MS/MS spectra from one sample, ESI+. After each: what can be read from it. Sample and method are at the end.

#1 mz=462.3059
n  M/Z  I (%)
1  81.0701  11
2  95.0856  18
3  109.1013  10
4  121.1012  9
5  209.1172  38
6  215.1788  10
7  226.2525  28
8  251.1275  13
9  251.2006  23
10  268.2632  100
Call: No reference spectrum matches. Ranked ion formulas (unconfirmed): C23H44NO8+ (90% of fragment height). Assuming C23H44NO8+: main product ions: 268.2632 C17H34NO+, 251.2006 C16H27O2+, 251.1275 C14H19O4+, 226.2525 C15H32N+, 215.1788 C16H23+, 209.1172 C12H17O3+, 121.1012 C9H13+, 109.1013 C8H13+, 95.0856 C7H11+, 81.0701 C6H9+. RT 283 s.

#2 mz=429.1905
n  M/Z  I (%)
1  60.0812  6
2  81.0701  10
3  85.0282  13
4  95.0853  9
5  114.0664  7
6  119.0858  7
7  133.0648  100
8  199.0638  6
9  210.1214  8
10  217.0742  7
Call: Ion formula probably C24H29O7+. Confidence 0.77. RT 280 s.
Peak assignments: 81.0701 C6H9+ | 85.0282 C4H5O2+ | 95.0853 C7H11+ | 119.0858 C9H11+ | 133.0648 C9H9O+

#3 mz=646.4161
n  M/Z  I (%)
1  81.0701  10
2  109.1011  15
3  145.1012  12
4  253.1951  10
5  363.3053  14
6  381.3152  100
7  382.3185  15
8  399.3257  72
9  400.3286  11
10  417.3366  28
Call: C33H60NO11+; most likely C33H56O11 as [M+NH4]+. No structure assigned. RT 279 s.

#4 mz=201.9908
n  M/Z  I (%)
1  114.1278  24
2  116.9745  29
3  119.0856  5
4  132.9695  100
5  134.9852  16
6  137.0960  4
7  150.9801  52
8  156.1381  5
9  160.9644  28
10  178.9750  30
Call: Reads as inorganic or metal-containing ion. Confidence 0.80. RT 281 s.

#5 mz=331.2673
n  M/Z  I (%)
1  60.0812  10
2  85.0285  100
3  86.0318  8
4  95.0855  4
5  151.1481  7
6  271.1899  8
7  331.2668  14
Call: Likely the lipid CAR 11:0 (C18H35NO4, [M+H]+). What was isolated is the M+1 isotope of that ion. Confidence 0.73. RT 284 s.

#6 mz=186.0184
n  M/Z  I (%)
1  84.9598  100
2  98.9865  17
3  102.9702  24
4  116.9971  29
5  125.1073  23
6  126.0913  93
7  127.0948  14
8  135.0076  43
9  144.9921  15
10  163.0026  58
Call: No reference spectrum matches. No confident formula. RT 280 s.

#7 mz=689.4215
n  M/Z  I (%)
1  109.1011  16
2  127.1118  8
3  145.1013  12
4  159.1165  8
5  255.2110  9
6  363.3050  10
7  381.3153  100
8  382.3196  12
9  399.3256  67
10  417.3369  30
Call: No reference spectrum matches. No confident formula. By mass alone: 159.1165 C12H15+, 145.1013 C11H13+, 127.1118 C8H15O+, 109.1011 C8H13+. RT 280 s.

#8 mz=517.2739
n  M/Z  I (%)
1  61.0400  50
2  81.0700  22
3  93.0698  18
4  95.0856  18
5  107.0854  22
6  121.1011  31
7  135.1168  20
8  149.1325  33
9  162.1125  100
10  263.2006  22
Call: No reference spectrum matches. Ranked ion formulas (unconfirmed): C24H41N2O10+ (96% of fragment height). By mass alone: 162.1125 C7H16NO3+, 149.1325 C11H17+, 135.1168 C10H15+, 121.1011 C9H13+, 107.0854 C8H11+, 95.0856 C7H11+, 93.0698 C7H9+, 81.0700 C6H9+. RT 278 s.

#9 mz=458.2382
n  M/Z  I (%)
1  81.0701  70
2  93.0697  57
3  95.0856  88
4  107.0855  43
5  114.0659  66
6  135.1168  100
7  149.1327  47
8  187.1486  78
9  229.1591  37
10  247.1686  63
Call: Ion formula probably C22H36NO9+. Confidence 0.63. RT 279 s.
Peak assignments: 81.0701 C6H9+ | 93.0697 C7H9+ | 95.0856 C7H11+ | 107.0855 C8H11+ | 135.1168 C10H15+ | 149.1327 C11H17+ | 187.1486 C14H19+ | 229.1591 C16H21O+ | 247.1686 C16H23O2+

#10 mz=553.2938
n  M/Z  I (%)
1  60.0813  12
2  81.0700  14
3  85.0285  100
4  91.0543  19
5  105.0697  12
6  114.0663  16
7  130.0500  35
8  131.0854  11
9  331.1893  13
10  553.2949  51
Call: Ion formula probably C28H45N2O7S+. Another ion of the same compound would help confirm this. Confidence 0.67. RT 279 s.
Peak assignments: 60.0813 C3H10N+ | 81.0700 C6H9+ | 85.0285 C4H5O2+ | 91.0543 C7H7+ | 105.0697 C8H9+ | 130.0500 C5H8NO3+ | 131.0854 C10H11+ | 331.1893 C20H27O4+ | 553.2949 C28H45N2O7S+ (precursor)

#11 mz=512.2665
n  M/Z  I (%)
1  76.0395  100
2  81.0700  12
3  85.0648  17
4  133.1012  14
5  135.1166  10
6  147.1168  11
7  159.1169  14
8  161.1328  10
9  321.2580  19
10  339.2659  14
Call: C26H42NO7S+; most likely C26H41NO7S as [M+H]+. No structure assigned. Class: Steroids and steroid derivatives. Confidence 0.71. RT 283 s.
Chance of each structure: CC(CCC(=O)NCC(=O)O)C1CCC2C3CC=C4CC(OS(=O)(=O)O)CCC4(C)C3CCC12C as [M+H]+ 0.27 | CC(CCC(=O)NCC(=O)O)C1CCC2C3C(O)CC4CC(OS(=O)(=O)O)CCC4(C)C3CCC12C as [M+H-H2O]+ 0.05 | something else 0.68
Peak assignments: 76.0395 C2H6NO2+ | 81.0700 C6H9+ | 85.0648 C5H9O+ | 133.1012 C10H13+ | 135.1166 C10H15+ | 147.1168 C11H15+ | 159.1169 C12H15+ | 161.1328 C12H17+ | 321.2580 C24H33+ (loss of C2H9NO7S)

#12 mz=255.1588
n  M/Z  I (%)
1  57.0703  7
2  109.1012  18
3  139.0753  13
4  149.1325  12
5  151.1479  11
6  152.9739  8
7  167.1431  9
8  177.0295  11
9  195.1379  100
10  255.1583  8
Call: C14H23O4+; most likely C14H22O4 as [M+H]+. No structure assigned. Confidence 0.89. RT 282 s.
Peak assignments: 57.0703 C4H9+ (loss of C10H14O4) | 109.1012 C8H13+ (loss of C6H10O4) | 139.0753 C8H11O2+ (loss of C6H12O2) | 149.1325 C11H17+ (loss of C3H6O4) | 151.1479 C11H19+ (loss of C3H4O4) | 167.1431 C11H19O+ (loss of C3H4O3) | 195.1379 C12H19O2+ (loss of C2H4O2) | 255.1583 C14H23O4+ (precursor)

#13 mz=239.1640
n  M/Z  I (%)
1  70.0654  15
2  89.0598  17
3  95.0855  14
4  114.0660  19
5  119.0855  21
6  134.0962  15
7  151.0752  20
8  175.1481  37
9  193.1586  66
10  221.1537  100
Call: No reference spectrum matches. No confident formula. Neutral losses: H2O to 221.1537, CH2O2 to 193.1586, CH2O2 + H2O to 175.1481. By mass alone: 119.0855 C9H11+, 95.0855 C7H11+, 89.0598 C4H9O2+. Commonly read as 89.0598 (polyethylene glycol unit), though other structures fit. RT 283 s.

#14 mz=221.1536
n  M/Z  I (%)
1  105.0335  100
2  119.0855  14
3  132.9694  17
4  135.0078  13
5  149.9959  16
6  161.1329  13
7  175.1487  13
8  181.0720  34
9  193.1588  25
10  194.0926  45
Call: Ion formula probably C14H21O2+. Confidence 0.77. RT 284 s.
Peak assignments: 105.0335 C7H5O+ (loss of C7H16O) | 119.0855 C9H11+ (loss of C5H10O2) | 161.1329 C12H17+ (loss of C2H4O2) | 175.1487 C13H19+ (loss of CH2O2) | 193.1588 C13H21O+ (loss of CO)

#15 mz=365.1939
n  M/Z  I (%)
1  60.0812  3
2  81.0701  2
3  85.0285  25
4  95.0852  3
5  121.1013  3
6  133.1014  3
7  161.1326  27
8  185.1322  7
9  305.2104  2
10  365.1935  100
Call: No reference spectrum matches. No confident formula. By mass alone: 161.1326 C12H17+, 133.1014 C10H13+, 121.1013 C9H13+, 95.0852 C7H11+, 85.0285 C4H5O2+, 81.0701 C6H9+, 60.0812 C3H10N+. Commonly read as 85.0285 (the acylcarnitine marker), though other structures fit. RT 275 s.

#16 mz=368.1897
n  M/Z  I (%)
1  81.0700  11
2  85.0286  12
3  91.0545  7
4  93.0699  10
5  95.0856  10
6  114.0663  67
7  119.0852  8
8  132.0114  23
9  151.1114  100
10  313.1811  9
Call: Ion formula probably C19H30NO4S+. A better scan would help confirm this. Confidence 0.71. RT 281 s.
Peak assignments: 81.0700 C6H9+ | 85.0286 C4H5O2+ | 91.0545 C7H7+ | 93.0699 C7H9+ | 95.0856 C7H11+ | 119.0852 C9H11+ | 132.0114 C4H6NO2S+ | 151.1114 C10H15O+

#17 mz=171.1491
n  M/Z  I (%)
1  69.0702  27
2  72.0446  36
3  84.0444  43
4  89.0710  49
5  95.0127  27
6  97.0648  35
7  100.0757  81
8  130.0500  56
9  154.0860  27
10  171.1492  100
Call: C9H19N2O+; most likely C9H18N2O as [M+H]+. No structure assigned. Confidence 0.89. RT 280 s.
Chance of each structure for C9H18N2O [M+H]+: 3-Cyclohexyl-1,1-dimethylurea, CN(C)C(=O)NC1CCCCC1 0.12 | something else 0.88
Peak assignments: 69.0702 C5H9+ (loss of C4H10N2O) | 72.0446 C3H6NO+ (loss of C6H13N) | 84.0444 C4H6NO+ (loss of C5H13N) | 89.0710 C3H9N2O+ (loss of C6H10) | 97.0648 C6H9O+ (loss of C3H10N2) | 100.0757 C5H10NO+ (loss of C4H9N) | 171.1492 C9H19N2O+ (precursor)

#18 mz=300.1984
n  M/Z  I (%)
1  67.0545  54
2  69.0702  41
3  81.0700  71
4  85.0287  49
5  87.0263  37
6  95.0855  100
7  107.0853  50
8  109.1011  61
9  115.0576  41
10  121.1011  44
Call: Ion formula probably C16H30NO2S+. Confidence 0.81. RT 283 s.
Peak assignments: 67.0545 C5H7+ | 69.0702 C5H9+ | 81.0700 C6H9+ | 85.0287 C4H5O2+ | 87.0263 C4H7S+ | 95.0855 C7H11+ | 107.0853 C8H11+ (loss of C8H19NO2S) | 109.1011 C8H13+ (loss of C8H17NO2S) | 115.0576 C6H11S+ (loss of C10H19NO2) | 121.1011 C9H13+ (loss of C7H17NO2S)

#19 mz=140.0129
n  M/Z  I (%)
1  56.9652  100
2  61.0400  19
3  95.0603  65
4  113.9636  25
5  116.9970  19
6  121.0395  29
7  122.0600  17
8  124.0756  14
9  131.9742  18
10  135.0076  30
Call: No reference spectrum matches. No confident formula. RT 275 s.

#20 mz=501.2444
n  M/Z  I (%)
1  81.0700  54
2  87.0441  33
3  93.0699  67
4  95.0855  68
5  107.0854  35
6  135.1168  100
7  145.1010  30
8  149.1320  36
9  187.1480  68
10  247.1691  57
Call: Ion formula probably C26H38NaO8+. Another ion of the same compound would help confirm this. Confidence 0.57. RT 278 s.
Peak assignments: 81.0700 C6H9+ | 87.0441 C4H7O2+ | 93.0699 C7H9+ | 95.0855 C7H11+ | 107.0854 C8H11+ | 135.1168 C10H15+ | 145.1010 C11H13+ | 149.1320 C11H17+ | 187.1480 C14H19+ | 247.1691 C16H23O2+

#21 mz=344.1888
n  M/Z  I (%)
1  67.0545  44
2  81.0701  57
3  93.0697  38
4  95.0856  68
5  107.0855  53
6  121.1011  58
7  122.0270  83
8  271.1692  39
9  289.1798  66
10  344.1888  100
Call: Composition C17H30NO4S+; not identified further. Class: Carboxylic acids and derivatives. A better scan would help confirm this. Confidence 0.92. RT 275 s.
Peak assignments: 67.0545 C5H7+ | 81.0701 C6H9+ | 93.0697 C7H9+ | 95.0856 C7H11+ | 107.0855 C8H11+ | 121.1011 C9H13+ | 122.0270 C3H8NO2S+ | 344.1888 C17H30NO4S+ (precursor)

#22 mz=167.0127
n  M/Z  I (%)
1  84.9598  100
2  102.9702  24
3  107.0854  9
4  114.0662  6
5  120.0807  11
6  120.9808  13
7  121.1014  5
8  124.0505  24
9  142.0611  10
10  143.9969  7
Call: Reads as inorganic or metal-containing ion. A better scan would help confirm this. Confidence 0.78. RT 278 s.

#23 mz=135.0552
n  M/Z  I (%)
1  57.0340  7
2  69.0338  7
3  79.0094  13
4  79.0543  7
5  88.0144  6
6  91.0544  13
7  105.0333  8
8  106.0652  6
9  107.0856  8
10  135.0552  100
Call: Ion formula probably C7H7N2O+. RT 281 s.

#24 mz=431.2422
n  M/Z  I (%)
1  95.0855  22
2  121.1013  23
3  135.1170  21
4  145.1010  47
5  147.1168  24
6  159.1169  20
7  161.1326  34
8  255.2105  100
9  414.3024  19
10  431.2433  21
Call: Likely Androsterone glucuronide, CC12CCC3C(CCC4CC(OC5OC(C(=O)O)C(O)C(O)C5O)CCC43C)C1CCC2=O or a close isomer (C25H38O8, [M+H-2H2O]+). Class: Steroids and steroid derivatives. Confidence 0.78. RT 276 s.
Chance of each structure for C25H38O8 [M+H-2H2O]+: Androsterone glucuronide, CC12CCC3C(CCC4CC(OC5OC(C(=O)O)C(O)C(O)C5O)CCC43C)C1CCC2=O 0.78 | 5alpha-dihydrotestosterone 17-O-(beta-glucuronate), CC12CCC(=O)CC1CCC1C2CCC2(C)C(OC3OC(C(=O)O)C(O)C(O)C3O)CCC12 0.06 | something else 0.16
Peak assignments: 95.0855 C7H11+ | 121.1013 C9H13+ | 135.1170 C10H15+ | 145.1010 C11H13+ | 147.1168 C11H15+ | 159.1169 C12H15+ | 161.1326 C12H17+ | 255.2105 C19H27+ (loss of C6H8O6) | 431.2433 C25H35O6+ (precursor)

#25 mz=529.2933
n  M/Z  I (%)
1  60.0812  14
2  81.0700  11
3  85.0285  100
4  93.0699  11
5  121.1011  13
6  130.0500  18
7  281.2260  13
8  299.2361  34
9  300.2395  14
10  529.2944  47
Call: Ion formula probably C26H45N2O7S+. Another ion of the same compound would help confirm this. Confidence 0.59. RT 280 s.
Peak assignments: 60.0812 C3H10N+ | 81.0700 C6H9+ | 85.0285 C4H5O2+ | 93.0699 C7H9+ | 121.1011 C9H13+ | 130.0500 C5H8NO3+ | 281.2260 C21H29+ | 299.2361 C21H31O+ | 529.2944 C26H45N2O7S+ (precursor)

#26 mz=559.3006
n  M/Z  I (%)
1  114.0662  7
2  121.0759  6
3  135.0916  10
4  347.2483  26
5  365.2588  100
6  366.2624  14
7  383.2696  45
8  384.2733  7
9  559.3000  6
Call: Ion formula probably C30H43N2O8+. Confidence 0.68. RT 282 s.
Peak assignments: 121.0759 C7H9N2+ | 135.0916 C8H11N2+ | 347.2483 C24H31N2+ | 365.2588 C24H33N2O+ (loss of C6H10O7) | 383.2696 C24H35N2O2+ (loss of C6H8O6) | 559.3000 C30H43N2O8+ (precursor)

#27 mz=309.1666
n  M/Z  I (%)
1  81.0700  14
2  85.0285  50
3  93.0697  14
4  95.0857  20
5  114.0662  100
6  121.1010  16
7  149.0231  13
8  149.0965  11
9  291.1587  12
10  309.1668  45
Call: Ion formula probably C15H26NaO5+. Confidence 0.56. RT 276 s.
Peak assignments: 81.0700 C6H9+ | 85.0285 C4H5O2+ | 93.0697 C7H9+ | 95.0857 C7H11+ | 121.1010 C9H13+ (loss of C6H13NaO5) | 149.0965 C10H13O+ (loss of C5H13NaO4) | 309.1668 C15H26NaO5+ (precursor)

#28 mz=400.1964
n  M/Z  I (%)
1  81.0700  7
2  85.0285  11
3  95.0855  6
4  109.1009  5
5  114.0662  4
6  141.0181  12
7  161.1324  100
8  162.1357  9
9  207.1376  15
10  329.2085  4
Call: [M+NH4]+ of C19H26O8; a weak lead is CC(C)Cc1ccc(C(C)C(=O)OC2OC(C(=O)O)C(O)C(O)C2O)cc1 or something close to it. Class: Organooxygen compounds. Confidence 0.67. RT 277 s.
Chance of each structure for C19H26O8 [M+NH4]+: CC(C)Cc1ccc(C(C)C(=O)OC2OC(C(=O)O)C(O)C(O)C2O)cc1 0.67 | something else 0.33
Peak assignments: 81.0700 C6H9+ | 85.0285 C4H5O2+ | 95.0855 C7H11+ | 109.1009 C8H13+ | 141.0181 C6H5O4+ | 161.1324 C12H17+ | 207.1376 C13H19O2+ (loss of C6H11NO6)

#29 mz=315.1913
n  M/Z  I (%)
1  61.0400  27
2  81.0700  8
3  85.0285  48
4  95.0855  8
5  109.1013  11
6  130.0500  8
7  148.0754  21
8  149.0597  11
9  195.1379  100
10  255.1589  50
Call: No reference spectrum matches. Ranked ion formulas (unconfirmed): C15H27N2O5+ (91% of fragment height). Top candidate: [M+H]+ of C15H26N2O5. Assuming C15H27N2O5+: fragments: 255.1589 C14H23O4+, 195.1379 C12H19O2+, 149.0597 C9H9O2+, 148.0754 C9H10NO+, 130.0500 C5H8NO3+, 109.1013 C8H13+, 95.0855 C7H11+, 85.0285 C4H5O2+, 81.0700 C6H9+. RT 283 s.

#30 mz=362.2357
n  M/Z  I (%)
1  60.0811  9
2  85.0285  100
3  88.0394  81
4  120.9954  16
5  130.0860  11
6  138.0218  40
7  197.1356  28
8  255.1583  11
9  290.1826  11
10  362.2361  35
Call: Ion formula probably C18H36NO4S+. A better scan would help confirm this. Confidence 0.79. RT 276 s.
Chance of each structure for C18H36NO4S [M]+: C[N+](C)(C)CC(CC(=O)O)OC(=O)CCCCCCCCCCS (in silico) 0.06 | CSCCCCCCCCCC(=O)OC(CC(=O)O)C[N+](C)(C)C (in silico) 0.06 | something else 0.88
Peak assignments: 60.0811 C3H10N+ | 85.0285 C4H5O2+ | 88.0394 C3H6NO2+ | 120.9954 C3H5O3S+ | 130.0860 C6H12NO2+ | 138.0218 C3H8NO3S+ | 197.1356 C12H21S+ (loss of C6H15NO4) | 255.1583 C14H23O4+ (loss of C4H13NS) | 362.2361 C18H36NO4S+ (precursor)

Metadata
Organism or sample type: Homo sapiens
Instrument: Q Exactive
Run details: method: C18 RP-UHPLC, positive mode, Q Exactive; material: urine; clinical group: type 1 diabetes, overweight
Dataset: IIN - Seed Urine Data
